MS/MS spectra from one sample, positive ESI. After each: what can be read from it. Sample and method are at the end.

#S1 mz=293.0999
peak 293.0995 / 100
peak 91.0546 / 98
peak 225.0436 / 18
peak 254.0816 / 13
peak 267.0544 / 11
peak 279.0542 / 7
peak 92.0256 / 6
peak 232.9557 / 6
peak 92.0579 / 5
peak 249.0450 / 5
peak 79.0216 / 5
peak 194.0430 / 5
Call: Small ions: 91.0546 C7H7+. Formula candidates: C19H17OS+ (score 0.13, explains 39%). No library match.

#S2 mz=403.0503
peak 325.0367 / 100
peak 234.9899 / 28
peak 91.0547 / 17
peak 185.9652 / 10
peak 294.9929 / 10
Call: Small ions: 91.0547 C7H7+. No formula scored well. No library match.

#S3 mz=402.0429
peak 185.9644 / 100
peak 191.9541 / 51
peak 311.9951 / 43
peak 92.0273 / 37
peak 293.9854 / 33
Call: Likely inorganic or metal-containing ion.
